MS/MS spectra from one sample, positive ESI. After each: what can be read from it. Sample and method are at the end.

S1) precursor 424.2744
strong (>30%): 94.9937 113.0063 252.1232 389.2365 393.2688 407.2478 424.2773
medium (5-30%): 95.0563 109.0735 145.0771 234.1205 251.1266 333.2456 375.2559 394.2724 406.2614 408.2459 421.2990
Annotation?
Mass differences fit NH3 to 407.2478, H2O to 406.2614, H2O + NH3 to 389.2365. No confident formula. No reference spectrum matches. Eluted at 238 s.

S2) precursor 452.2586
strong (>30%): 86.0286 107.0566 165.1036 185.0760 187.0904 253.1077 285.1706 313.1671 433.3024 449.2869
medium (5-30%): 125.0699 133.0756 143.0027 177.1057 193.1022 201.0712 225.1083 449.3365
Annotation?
By mass alone: 133.0756 C8H9N2+. No confident formula. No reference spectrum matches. Eluted at 244 s.

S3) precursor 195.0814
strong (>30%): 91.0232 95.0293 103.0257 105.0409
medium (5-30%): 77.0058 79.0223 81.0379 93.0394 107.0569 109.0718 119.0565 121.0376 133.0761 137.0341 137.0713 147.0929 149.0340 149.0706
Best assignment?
By mass alone: 133.0761 C8H9N2+. No confident formula. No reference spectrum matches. Eluted at 176 s.

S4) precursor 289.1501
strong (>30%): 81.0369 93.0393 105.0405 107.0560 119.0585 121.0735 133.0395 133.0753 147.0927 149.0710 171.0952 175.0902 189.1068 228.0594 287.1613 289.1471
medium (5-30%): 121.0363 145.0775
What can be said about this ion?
By mass alone: 133.0753 C8H9N2+. No confident formula. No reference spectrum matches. Eluted at 178 s.

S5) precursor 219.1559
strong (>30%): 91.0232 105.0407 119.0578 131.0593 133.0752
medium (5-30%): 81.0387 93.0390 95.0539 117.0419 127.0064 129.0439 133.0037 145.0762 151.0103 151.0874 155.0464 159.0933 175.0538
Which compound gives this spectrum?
No confident formula. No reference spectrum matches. Eluted at 180 s.

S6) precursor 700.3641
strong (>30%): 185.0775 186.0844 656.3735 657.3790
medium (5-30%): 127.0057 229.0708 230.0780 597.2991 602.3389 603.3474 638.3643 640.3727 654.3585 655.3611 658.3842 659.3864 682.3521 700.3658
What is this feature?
Mass differences fit CO2 to 656.3735, CH2O2 to 654.3585. No confident formula. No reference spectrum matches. Eluted at 190 s.

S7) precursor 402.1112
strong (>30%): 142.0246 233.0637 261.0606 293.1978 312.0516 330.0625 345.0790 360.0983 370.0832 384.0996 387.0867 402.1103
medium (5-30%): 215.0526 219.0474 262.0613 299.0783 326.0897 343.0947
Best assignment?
Mass differences fit H2O to 384.0996, CH4O to 370.0832, C2H2O to 360.0983. Tentative formulas, best first: C17H19F3N3O3S+ 0.89. Top candidate: [M+H]+ of C17H18F3N3O3S. Under C17H19F3N3O3S+: main product ions: 384.0996 C17H17F3N3O2S+, 370.0832 C16H15F3N3O2S+, 360.0983 C15H17F3N3O2S+, 312.0516 C14H12F2NO3S+, 299.0783 C17H10F3N2+. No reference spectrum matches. Eluted at 270 s.

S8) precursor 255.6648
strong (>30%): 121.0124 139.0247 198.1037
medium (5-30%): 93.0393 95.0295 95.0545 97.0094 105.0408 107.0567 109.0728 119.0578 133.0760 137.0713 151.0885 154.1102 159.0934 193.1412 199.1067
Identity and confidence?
No confident formula. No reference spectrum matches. Eluted at 207 s.

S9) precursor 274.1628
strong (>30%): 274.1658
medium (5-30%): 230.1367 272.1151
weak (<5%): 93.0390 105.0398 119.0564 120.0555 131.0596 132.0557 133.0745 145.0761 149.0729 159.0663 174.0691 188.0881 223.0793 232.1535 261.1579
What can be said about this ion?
By mass alone: 120.0555 C6H6N3+. No confident formula. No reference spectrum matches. Eluted at 177 s.

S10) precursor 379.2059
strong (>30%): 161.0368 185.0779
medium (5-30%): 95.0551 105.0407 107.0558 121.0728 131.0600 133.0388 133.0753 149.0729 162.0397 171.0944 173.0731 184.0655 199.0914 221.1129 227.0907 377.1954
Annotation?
By mass alone: 133.0753 C8H9N2+, 131.0600 C8H7N2+. No confident formula. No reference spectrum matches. Eluted at 220 s.

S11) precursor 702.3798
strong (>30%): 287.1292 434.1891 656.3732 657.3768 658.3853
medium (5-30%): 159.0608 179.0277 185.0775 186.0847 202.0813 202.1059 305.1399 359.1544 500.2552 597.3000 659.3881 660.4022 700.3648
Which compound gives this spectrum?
Tentative composition C32H53N7NaO9+. A better scan would help confirm this. Confidence 0.81. Eluted at 185 s.
Fragment ions: 179.0277 C2H8N2NaO6+; 186.0847 C5H13N3NaO3+; 656.3732 C31H51N7NaO7+ (CH2O2 lost)

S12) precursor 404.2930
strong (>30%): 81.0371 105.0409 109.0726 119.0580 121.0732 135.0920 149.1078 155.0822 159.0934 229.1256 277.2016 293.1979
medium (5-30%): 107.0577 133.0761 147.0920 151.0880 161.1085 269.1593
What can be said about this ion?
By mass alone: 149.1078 C9H13N2+, 147.0920 C9H11N2+, 135.0920 C8H11N2+, 133.0761 C8H9N2+. No confident formula. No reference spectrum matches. Eluted at 267 s.

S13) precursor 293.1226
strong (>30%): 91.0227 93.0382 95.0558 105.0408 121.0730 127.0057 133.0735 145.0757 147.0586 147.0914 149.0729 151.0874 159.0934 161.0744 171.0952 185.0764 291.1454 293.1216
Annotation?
By mass alone: 147.0914 C9H11N2+, 145.0757 C9H9N2+. No confident formula. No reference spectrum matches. Eluted at 198 s.

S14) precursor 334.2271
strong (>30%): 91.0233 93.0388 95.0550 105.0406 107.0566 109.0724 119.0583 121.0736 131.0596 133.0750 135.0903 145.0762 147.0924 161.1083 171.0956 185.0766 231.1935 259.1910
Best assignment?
By mass alone: 145.0762 C9H9N2+, 131.0596 C8H7N2+. No confident formula. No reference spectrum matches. Eluted at 265 s.

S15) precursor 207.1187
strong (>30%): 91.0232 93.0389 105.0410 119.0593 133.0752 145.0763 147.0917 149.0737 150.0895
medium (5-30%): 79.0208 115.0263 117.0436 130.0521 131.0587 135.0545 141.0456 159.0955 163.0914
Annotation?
No confident formula. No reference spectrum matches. Eluted at 198 s.

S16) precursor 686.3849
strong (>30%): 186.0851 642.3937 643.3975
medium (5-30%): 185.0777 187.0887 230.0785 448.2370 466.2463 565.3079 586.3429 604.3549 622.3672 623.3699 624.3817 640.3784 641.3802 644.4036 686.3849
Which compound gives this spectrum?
Mass differences fit CO2 to 642.3937, CH2O2 to 640.3784, CH2O2 + H2O to 622.3672. No confident formula. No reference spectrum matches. Eluted at 196 s.

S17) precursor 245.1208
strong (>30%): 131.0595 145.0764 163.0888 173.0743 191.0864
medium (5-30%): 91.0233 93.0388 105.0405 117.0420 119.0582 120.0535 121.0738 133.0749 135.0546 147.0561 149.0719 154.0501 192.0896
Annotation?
No confident formula. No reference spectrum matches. Eluted at 173 s.

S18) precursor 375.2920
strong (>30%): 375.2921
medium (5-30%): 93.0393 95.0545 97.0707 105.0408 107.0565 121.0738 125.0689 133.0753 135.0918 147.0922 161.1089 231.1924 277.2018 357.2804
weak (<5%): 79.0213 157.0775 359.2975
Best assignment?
Mass differences fit H2O to 357.2804. By mass alone: 147.0922 C9H11N2+, 135.0918 C8H11N2+, 133.0753 C8H9N2+. No confident formula. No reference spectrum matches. Eluted at 262 s.

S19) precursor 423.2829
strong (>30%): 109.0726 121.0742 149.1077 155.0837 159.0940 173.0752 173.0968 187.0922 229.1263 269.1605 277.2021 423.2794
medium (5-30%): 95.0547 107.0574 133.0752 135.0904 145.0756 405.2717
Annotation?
Mass differences fit H2O to 405.2717. By mass alone: 149.1077 C9H13N2+, 145.0756 C9H9N2+, 133.0752 C8H9N2+. No confident formula. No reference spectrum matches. Eluted at 222 s.

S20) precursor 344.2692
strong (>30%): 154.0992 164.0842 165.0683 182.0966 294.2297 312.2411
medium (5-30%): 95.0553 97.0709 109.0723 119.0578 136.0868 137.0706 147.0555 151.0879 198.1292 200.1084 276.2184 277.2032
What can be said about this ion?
Mass differences fit CH4O to 312.2411. By mass alone: 136.0868 C7H10N3+. No confident formula. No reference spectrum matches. Eluted at 236 s.

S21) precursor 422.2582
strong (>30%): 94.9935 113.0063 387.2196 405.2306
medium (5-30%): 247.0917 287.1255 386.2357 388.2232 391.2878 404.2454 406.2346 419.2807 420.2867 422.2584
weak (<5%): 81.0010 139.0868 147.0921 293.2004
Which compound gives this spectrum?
Mass differences fit NH3 to 405.2306, H2O to 404.2454, H2O + NH3 to 387.2196, 2 H2O to 386.2357. No confident formula. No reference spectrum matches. Eluted at 244 s.

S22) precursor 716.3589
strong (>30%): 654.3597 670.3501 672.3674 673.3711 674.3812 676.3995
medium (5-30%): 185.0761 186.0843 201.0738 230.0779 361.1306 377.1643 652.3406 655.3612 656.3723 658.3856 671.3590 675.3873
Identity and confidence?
Mass differences fit CO2 to 672.3674, CH2O2 to 670.3501, CH2O2 + H2O to 652.3406. No confident formula. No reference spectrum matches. Eluted at 188 s.

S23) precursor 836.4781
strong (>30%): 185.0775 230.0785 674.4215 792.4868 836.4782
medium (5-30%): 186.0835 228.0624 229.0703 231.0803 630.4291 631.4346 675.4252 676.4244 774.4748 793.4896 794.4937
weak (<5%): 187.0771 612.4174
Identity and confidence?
Mass differences fit CO2 to 792.4868, C6H10O5 to 674.4215. No confident formula. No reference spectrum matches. Eluted at 242 s.

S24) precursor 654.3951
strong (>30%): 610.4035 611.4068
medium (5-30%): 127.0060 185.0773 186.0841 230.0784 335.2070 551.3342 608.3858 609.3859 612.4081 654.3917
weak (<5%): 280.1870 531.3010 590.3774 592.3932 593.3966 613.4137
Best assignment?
Mass differences fit CO2 to 610.4035, CH2O2 to 608.3858. No confident formula. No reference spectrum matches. Eluted at 263 s.

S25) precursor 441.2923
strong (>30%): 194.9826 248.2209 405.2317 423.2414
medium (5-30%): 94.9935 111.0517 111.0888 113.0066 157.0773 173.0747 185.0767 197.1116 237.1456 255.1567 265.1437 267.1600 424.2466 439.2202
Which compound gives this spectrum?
No confident formula. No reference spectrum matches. Eluted at 217 s.

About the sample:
Species: Clitocybe Gray Group
MS platform: impact HD
Sample metadata: setting: wild collected, mushroom festival, rural; extract: methanol; material: mushroom fruiting body tissue
Data set: Mount Pisgah Mushrooms 2019 Samples
MassIVE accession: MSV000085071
